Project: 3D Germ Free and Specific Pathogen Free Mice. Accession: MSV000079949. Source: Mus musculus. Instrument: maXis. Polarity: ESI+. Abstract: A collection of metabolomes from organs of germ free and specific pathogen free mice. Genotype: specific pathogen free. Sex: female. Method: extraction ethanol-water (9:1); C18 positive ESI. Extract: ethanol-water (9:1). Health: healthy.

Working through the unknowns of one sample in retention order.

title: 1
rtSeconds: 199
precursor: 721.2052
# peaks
620.228/13
483.269/13
373.105/18
372.098/100
371.658/16
268.180/15
226.094/13
213.062/23
197.036/18
196.037/32 <C10H7NNaO2+>
182.024/47
172.110/17 <C10H15NNa+>
169.096/16 <C6H11N5O+•>
129.108/13
//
Best ion formula, uncertain: C32H38N6NaO8S2+.

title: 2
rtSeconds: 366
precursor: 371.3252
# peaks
369.428/8
326.326/12
312.299/10
272.144/11
270.271/12
269.273/26
268.263/100 <C17H34NO+>
236.998/10
224.924/9
211.203/10
193.191/8
164.932/9
137.141/9
107.089/10
//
Composition C21H43N2O3+; not identified further. A better scan would help confirm this.

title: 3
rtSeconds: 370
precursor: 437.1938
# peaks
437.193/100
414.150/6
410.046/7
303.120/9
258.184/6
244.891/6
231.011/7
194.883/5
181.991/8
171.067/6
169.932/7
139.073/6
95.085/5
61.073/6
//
Best ion formula, uncertain: C24H30NaO6+. A better scan would help confirm this.

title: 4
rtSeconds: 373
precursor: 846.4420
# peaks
707.380/9 <C41H55O10+>
685.307/9
615.943/9
594.088/9
575.180/10
569.085/8
437.189/100 <C33H25O+>
415.211/13 <C24H31O6+>
361.092/9 <C18H17O8+>
333.191/9 <C16H29O7+>
260.104/9
211.093/12
165.093/11
119.084/26
//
Best ion formula, uncertain: C48H64NO12+. This ion alone may not settle the call.

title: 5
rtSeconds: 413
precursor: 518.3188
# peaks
502.295/6
459.246/11 <C21H41NaO7P+ (loss of C3H9N)>
451.164/6
358.118/7
296.239/6
227.124/6
184.073/100
174.103/8
173.870/6
131.021/7
125.032/6
104.111/6
86.097/16 <C5H12N+>
85.042/6
//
Best ion formula, uncertain: C24H50NNaO7P+. A better scan would help confirm this.

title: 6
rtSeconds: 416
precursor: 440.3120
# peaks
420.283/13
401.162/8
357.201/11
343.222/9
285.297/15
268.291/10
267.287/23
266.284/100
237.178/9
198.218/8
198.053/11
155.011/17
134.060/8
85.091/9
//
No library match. Tentative formulas, best first: C21H47NO6P+ (score 0.09, explains 33%).

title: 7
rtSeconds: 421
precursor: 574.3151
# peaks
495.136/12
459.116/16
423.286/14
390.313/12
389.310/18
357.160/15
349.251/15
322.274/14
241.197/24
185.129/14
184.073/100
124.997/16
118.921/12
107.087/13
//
Best ion formula, uncertain: C28H49NO9P+. A better scan would help confirm this.

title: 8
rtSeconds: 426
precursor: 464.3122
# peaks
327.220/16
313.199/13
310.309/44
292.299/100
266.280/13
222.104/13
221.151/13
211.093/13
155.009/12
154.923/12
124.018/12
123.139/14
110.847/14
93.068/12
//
Tentatively the lipid LPE O-18:2 (C23H46NO6P, [M+H]+).

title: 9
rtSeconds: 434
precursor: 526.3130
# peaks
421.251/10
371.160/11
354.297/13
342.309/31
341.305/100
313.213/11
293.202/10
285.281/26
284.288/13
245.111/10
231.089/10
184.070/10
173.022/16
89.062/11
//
Composition C24H49NO9P+; not identified further. A better scan would help confirm this.

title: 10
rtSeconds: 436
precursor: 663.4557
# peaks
433.059/5
366.244/6
365.205/9
364.739/5
345.149/9
344.227/19
343.268/6
343.224/100 <C20H32NaO3+>
343.182/6
337.764/5
326.216/11
325.215/28
286.925/6
243.217/5
//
Best ion formula, uncertain: C40H64NaO6+. A better scan would help confirm this.

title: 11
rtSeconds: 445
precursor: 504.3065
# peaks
504.303/18 <C23H48NNaO7P+ (precursor)>
462.259/38 <C20H42NNaO7P+ (loss of C3H6)>
461.263/100 <C21H43NaO7P+ (loss of C2H5N)>
444.265/14
443.240/13
403.144/13
341.305/63 <C21H41O3+>
211.145/12
195.002/13 <C3H9NaO6P+>
178.076/14
176.950/17
164.007/12
149.859/16
110.105/16
//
Tentatively the lipid LPE 18:0 (C23H48NO7P, [M+Na]+).

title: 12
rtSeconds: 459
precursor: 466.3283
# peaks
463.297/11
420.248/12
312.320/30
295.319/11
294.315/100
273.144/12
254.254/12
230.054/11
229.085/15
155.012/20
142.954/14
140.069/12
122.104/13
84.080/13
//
Tentatively the lipid LPE O-18:1 (C23H48NO6P, [M+H]+).

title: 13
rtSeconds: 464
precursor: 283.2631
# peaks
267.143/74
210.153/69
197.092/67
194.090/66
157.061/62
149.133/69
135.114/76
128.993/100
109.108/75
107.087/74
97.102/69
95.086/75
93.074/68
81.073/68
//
Likely formula C18H34O2 ([M+H]+, ion C18H35O2+). Some main peaks are unassigned, so the spectrum may be mixed.

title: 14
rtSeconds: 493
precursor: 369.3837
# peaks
369.386/15 <C23H49N2O+ (precursor)>
326.332/5
325.331/23
324.396/5
324.325/100 <C21H42NO+ (loss of C2H7N)>
208.996/6
177.096/4
153.095/4
133.091/4
132.990/5
109.105/4
92.118/4
91.037/4
77.040/4
//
Likely formula C23H48N2O ([M+H]+, ion C23H49N2O+).
Ranked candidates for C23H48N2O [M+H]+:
  0.47 Stearamidopropyl dimethylamine, CCCCCCCCCCCCCCCCCC(=O)NCCCN(C)C
  0.09 N-[3-(dimethylamino)propyl]-16-methylheptadecanamide, CC(C)CCCCCCCCCCCCCCC(=O)NCCCN(C)C
  0.04 N-[1-(dimethylamino)propan-2-yl]octadecanamide, CCCCCCCCCCCCCCCCCC(=O)NC(C)CN(C)C
  0.40 something else

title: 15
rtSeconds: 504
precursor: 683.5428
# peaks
391.188/12
369.208/34
355.217/8
354.270/21
353.267/100
352.258/11
351.250/31 <C19H36NaO4+>
349.272/8
339.245/9
315.186/8
272.157/10
246.115/8
231.162/8
115.076/8 <C6H11O2+>
//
Composition C38H76NaO8+; not identified further. A better scan would help confirm this.

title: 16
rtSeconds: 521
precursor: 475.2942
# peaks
473.311/13
459.200/9
420.239/11
419.232/12 <C24H36O4P+ (loss of C4H8)>
364.178/18 <C20H29O4P+•>
363.171/78 <C20H28O4P+>
308.110/11
307.108/68 <C16H20O4P+>
279.057/9
252.053/21
251.047/100 <C12H12O4P+>
233.148/9
202.223/9
133.102/8 <C10H13+>
//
Likely formula C28H43O4P ([M+H]+, ion C28H44O4P+). A better scan would help confirm this.
Ranked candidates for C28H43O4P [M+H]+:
  0.31 CC(C)(C)CC(C)(C)c1ccc(OP(=O)(O)Oc2ccc(C(C)(C)CC(C)(C)C)cc2)cc1
  0.09 bis(2,4-ditert-butylphenyl) hydrogen phosphate, CC(C)(C)c1ccc(OP(=O)(O)Oc2ccc(C(C)(C)C)cc2C(C)(C)C)c(C(C)(C)C)c1
  0.04 bis(4-octylphenyl) hydrogen phosphate, CCCCCCCCc1ccc(OP(=O)(O)Oc2ccc(CCCCCCCC)cc2)cc1
  0.03 CC(C)(C)CC(C)(C)c1ccccc1OP(=O)(O)Oc1ccccc1C(C)(C)CC(C)(C)C
  0.53 something else

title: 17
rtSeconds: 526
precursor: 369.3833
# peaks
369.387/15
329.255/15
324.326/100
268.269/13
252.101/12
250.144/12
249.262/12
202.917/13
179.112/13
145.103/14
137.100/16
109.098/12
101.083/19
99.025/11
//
Best ion formula, uncertain: C23H49N2O+.

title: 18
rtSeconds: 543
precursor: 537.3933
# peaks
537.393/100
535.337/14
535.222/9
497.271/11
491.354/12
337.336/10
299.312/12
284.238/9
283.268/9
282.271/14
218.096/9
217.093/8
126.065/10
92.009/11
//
Best ion formula, uncertain: C35H53O4+. A better scan would help confirm this.

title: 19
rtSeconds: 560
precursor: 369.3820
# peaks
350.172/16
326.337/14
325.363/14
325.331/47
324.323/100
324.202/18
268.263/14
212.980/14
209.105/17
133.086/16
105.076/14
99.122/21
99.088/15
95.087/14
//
Best ion formula, uncertain: C23H49N2O+. A better scan would help confirm this. Some main peaks are unassigned, so the spectrum may be mixed.

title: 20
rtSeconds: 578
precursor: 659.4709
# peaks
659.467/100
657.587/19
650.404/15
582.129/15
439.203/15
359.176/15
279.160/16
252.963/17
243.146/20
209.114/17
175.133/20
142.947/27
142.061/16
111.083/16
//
Best ion formula, uncertain: C34H68NaO10+. This ion alone may not settle the call.

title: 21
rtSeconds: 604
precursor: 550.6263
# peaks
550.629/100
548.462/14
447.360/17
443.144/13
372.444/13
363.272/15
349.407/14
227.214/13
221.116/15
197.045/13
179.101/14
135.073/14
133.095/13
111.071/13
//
Best ion formula, uncertain: C38H80N+. A better scan would help confirm this. Some main peaks are unassigned, so the spectrum may be mixed.

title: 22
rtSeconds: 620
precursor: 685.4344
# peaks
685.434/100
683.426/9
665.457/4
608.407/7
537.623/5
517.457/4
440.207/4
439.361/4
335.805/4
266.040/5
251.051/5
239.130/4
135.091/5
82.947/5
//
Composition C42H63NaO4P+; not identified further. This ion alone may not settle the call.

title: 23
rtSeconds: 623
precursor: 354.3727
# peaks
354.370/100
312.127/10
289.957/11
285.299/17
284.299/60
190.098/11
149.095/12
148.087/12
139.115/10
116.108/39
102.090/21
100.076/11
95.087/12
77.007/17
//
Likely formula C23H47NO ([M+H]+, ion C23H48NO+).

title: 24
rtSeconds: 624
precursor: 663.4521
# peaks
663.456/49 <C42H64O4P+ (precursor)>
609.406/12 <C38H58O4P+ (loss of C4H6)>
608.399/19 <C38H57O4P+•>
607.386/39
552.329/45
551.326/73 <C34H48O4P+>
497.269/13
496.265/18
495.263/100 <C30H40O4P+>
439.206/40 <C26H32O4P+>
420.366/11
383.140/13 <C22H24O4P+>
337.154/11
136.105/11
//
Likely Tris(2,4-di-tert-butylphenyl)phosphate, CC(C)(C)c1ccc(OP(=O)(Oc2ccc(C(C)(C)C)cc2C(C)(C)C)Oc2ccc(C(C)(C)C)cc2C(C)(C)C)c(C(C)(C)C)c1 or a close isomer (C42H63O4P, [M+H]+). Likely class: Organic phosphoric acids and derivatives.
Ranked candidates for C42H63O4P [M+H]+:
  0.22 Tris(2,4-di-tert-butylphenyl)phosphate, CC(C)(C)c1ccc(OP(=O)(Oc2ccc(C(C)(C)C)cc2C(C)(C)C)Oc2ccc(C(C)(C)C)cc2C(C)(C)C)c(C(C)(C)C)c1
  0.04 tris(2,6-ditert-butylphenyl) phosphate, CC(C)(C)c1cccc(C(C)(C)C)c1OP(=O)(Oc1c(C(C)(C)C)cccc1C(C)(C)C)Oc1c(C(C)(C)C)cccc1C(C)(C)C
  0.74 something else

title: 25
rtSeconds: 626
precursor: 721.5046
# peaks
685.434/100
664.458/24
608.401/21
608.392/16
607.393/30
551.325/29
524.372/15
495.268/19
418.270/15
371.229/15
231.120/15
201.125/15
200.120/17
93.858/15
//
Best ion formula, uncertain: C44H70N2O4P+. This ion alone may not settle the call.

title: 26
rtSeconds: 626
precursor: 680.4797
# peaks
677.403/12
665.454/11 <C41H64NO4P+•>
664.459/41 <C42H65O4P+•>
663.453/69 <C42H64O4P+ (loss of NH3)>
609.400/18
608.391/23
607.485/9
607.388/100 <C38H56O4P+ (loss of C4H11N)>
552.334/44 <C34H49O4P+•>
551.328/80 <C34H48O4P+>
496.270/24
495.263/60 <C30H40O4P+>
440.209/10
439.197/11
//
[M+NH4]+ of C42H63O4P, probably Tris(2,4-di-tert-butylphenyl)phosphate, CC(C)(C)c1ccc(OP(=O)(Oc2ccc(C(C)(C)C)cc2C(C)(C)C)Oc2ccc(C(C)(C)C)cc2C(C)(C)C)c(C(C)(C)C)c1.
Ranked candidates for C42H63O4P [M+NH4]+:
  0.77 Tris(2,4-di-tert-butylphenyl)phosphate, CC(C)(C)c1ccc(OP(=O)(Oc2ccc(C(C)(C)C)cc2C(C)(C)C)Oc2ccc(C(C)(C)C)cc2C(C)(C)C)c(C(C)(C)C)c1
  0.23 something else

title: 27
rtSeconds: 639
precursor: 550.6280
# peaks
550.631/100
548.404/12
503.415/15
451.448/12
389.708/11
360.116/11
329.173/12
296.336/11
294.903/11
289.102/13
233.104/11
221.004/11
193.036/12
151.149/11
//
Best ion formula, uncertain: C38H80N+. Some main peaks are unassigned, so the spectrum may be mixed.

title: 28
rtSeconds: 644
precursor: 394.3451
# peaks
394.344/100 <C28H44N+ (precursor)>
349.228/3
324.258/6
323.258/4
322.253/7 <C23H32N+ from *C(C)(C)c1ccc(Nc2ccc(C(C)(C)CC(C)(C)C)cc2)cc1>
293.283/3
249.198/3
196.108/3
151.146/4
136.104/4
135.099/9
134.097/49 <C9H12N+>
93.060/3
80.951/4
//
[M+H]+ of C28H43N, probably DODPA, CC(C)(C)CC(C)(C)c1ccc(Nc2ccc(C(C)(C)CC(C)(C)C)cc2)cc1.
Ranked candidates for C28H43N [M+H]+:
  0.79 DODPA, CC(C)(C)CC(C)(C)c1ccc(Nc2ccc(C(C)(C)CC(C)(C)C)cc2)cc1
  0.21 something else

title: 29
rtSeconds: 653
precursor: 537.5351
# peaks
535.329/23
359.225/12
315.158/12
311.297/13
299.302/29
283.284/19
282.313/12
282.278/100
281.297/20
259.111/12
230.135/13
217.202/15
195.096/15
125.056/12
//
Best ion formula, uncertain: C34H69N2O2+.
